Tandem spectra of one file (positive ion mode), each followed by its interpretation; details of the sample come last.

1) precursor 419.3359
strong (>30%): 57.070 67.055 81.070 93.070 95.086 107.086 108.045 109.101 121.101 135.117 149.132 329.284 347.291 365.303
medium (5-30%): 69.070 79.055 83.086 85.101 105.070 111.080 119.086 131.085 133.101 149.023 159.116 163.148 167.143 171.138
Fragments with one fitting formula: 149.132 C11H17+, 135.117 C10H15+, 121.101 C9H13+, 109.101 C8H13+, 95.086 C7H11+, 93.070 C7H9+, 81.070 C6H9+, 67.055 C5H7+. Candidate ion formulas, none certain: C24H43N4O2+, score 0.27. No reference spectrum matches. tR 520 s.

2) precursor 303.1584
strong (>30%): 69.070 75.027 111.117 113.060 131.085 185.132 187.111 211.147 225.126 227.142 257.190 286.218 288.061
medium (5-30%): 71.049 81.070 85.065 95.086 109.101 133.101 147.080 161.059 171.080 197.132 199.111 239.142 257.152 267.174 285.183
Best ion formula, uncertain: C18H23O4+. Estimated probability 0.78. tR 520 s.

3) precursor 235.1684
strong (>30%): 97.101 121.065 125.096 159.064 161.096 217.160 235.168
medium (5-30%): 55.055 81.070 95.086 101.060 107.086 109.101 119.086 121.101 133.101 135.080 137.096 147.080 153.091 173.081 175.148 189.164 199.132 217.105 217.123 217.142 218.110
Neutral losses: CH2O2 to 189.164, C2H4O2 to 175.148. Ion C15H23O2+, likely [M+H]+ of C15H22O2; structure open. Estimated probability 0.77. tR 520 s.

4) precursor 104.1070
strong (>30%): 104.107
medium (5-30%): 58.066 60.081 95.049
Neutral losses: C2H6O to 58.066. Tentatively Choline, C[N+](C)(C)CCO or a related isomer (C5H14NO, [M]+). Likely class: Organonitrogen compounds. Estimated probability 0.59. tR 520 s.
Chance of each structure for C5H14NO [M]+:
  Choline, C[N+](C)(C)CCO 44%
  not listed 56%

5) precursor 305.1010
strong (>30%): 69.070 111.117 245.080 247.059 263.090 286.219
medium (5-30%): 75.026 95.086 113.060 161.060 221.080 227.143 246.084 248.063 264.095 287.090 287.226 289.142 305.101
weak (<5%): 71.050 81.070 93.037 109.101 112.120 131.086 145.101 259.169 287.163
Neutral losses: H2O to 287.090, C2H2O to 263.090, C2H4O2 to 245.080. [M+H]+ of C16H16O6; best candidate, uncertain: COc1cc(OC)c2c(O)c3c(cc2c1)OC(C)(O)CC3=O. Estimated probability 0.51. tR 521 s.
Chance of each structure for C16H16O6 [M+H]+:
  COc1cc(OC)c2c(O)c3c(cc2c1)OC(C)(O)CC3=O 51%
  not listed 49%

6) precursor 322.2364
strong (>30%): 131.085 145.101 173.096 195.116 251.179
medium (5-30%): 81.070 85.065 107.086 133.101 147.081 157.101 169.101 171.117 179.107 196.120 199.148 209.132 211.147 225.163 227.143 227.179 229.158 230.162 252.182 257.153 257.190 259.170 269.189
Ion C19H32NO3+, likely [M+NH4]+ of C19H28O3; structure open. Estimated probability 0.79. tR 521 s.
Chance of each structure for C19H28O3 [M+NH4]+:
  7a hydroxy dhea, CC12CCC3C(C(O)C=C4CC(O)CCC43C)C1CCC2=O 35%
  CC12CCC3C(CC=C4C(O)CCCC43CO)C1CCC2=O 6%
  CC12CCC3C(CC(O)C4=CCCCC43CO)C1CCC2=O 5%
  CC12CC(O)C3C(CC=C4CC(O)CCC43C)C1CCC2=O 4%
  not listed 50%

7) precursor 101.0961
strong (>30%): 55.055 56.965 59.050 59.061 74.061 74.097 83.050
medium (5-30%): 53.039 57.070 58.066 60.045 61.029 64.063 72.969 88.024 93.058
Neutral losses: C3H6 to 59.050, C2H6O to 55.055. Ion C6H13O+, likely [M+H]+ of C6H12O; structure open. tR 521 s.

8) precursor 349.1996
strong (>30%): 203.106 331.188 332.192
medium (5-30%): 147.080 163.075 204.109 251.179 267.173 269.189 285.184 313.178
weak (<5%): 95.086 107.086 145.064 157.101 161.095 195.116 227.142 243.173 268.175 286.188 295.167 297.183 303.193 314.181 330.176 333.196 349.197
Neutral losses: CH2O2 + H2O to 285.184. Best ion formula, uncertain: C20H29O5+. tR 522 s.

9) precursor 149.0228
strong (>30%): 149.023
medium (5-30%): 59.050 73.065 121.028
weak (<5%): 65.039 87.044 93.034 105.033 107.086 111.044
Neutral losses: CO to 121.028. The ion is C8H5O3+. tR 522 s.

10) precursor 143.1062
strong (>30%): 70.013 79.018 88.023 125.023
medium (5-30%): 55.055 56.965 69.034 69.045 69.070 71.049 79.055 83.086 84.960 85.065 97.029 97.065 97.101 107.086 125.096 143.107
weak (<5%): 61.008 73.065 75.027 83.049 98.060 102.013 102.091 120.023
Neutral losses: H2O to 125.096, 2 H2O to 107.086, CH2O2 to 97.101, C2H4O2 to 83.086. Ion C8H15O2+, likely [M+H]+ of C8H14O2; structure open. Some main peaks are unassigned, so the spectrum may be mixed. tR 523 s.

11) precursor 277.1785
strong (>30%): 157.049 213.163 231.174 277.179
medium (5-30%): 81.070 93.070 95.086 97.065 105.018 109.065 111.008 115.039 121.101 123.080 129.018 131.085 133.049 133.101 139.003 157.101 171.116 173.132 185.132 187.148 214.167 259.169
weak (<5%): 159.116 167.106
Neutral losses: H2O to 259.169, CH2O2 to 231.174, CH2O2 + H2O to 213.163. Best ion formula, uncertain: C17H25O3+. This ion alone may not settle the call. Estimated probability 0.87. tR 523 s.

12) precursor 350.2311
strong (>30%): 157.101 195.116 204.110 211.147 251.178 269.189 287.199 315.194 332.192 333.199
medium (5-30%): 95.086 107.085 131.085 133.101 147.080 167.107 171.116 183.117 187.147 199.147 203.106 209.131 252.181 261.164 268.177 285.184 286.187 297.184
Ion C20H32NO4+, likely [M+NH4]+ of C20H28O4; structure open. Estimated probability 0.99. tR 524 s.
Chance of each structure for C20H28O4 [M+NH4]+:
  CC(C)(O)c1ccc2c(c1)C(O)CC1C(C)(C(=O)O)CCCC21C 18%
  CC(C)(O)c1ccc2c(c1)CCC1C(C)(C(=O)O)CCC(O)C21C 3%
  not listed 79%

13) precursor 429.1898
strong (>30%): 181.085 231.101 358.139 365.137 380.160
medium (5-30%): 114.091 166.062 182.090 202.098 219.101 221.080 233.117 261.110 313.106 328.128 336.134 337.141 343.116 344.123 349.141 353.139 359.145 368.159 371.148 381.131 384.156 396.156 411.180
Neutral losses: H2O to 411.180. [M+H-H2O]+ of C24H30O8; best candidate, uncertain: epiyangambin, COc1cc(C2OCC3C(c4cc(OC)c(OC)c(OC)c4)OCC23)cc(OC)c1OC. Estimated probability 0.63. tR 524 s.
Chance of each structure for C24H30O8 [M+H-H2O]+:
  epiyangambin, COc1cc(C2OCC3C(c4cc(OC)c(OC)c(OC)c4)OCC23)cc(OC)c1OC 63%
  COc1cc(C2c3c(cc(OC)c(OC)c3OC)C(O)C3COCC23)cc(OC)c1OC 4%
  not listed 33%

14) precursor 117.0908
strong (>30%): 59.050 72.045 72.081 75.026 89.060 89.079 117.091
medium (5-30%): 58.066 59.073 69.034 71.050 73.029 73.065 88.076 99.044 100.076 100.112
Neutral losses: C2H4 to 89.060. Best ion formula, uncertain: C6H13O2+. May be an in-source fragment. Estimated probability 0.76. tR 525 s.

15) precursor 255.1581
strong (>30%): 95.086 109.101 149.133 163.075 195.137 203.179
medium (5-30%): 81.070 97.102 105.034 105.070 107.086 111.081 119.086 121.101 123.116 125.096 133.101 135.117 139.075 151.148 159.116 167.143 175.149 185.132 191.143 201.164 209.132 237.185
Neutral losses: C2H4O2 to 195.137, C6H10O4 to 109.101. Best ion formula, uncertain: C14H23O4+. A better scan would help confirm this. Estimated probability 0.88. tR 526 s.

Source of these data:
Organisms in the study include: Bacteria, Fungi
MS platform: Q Exactive Plus
Study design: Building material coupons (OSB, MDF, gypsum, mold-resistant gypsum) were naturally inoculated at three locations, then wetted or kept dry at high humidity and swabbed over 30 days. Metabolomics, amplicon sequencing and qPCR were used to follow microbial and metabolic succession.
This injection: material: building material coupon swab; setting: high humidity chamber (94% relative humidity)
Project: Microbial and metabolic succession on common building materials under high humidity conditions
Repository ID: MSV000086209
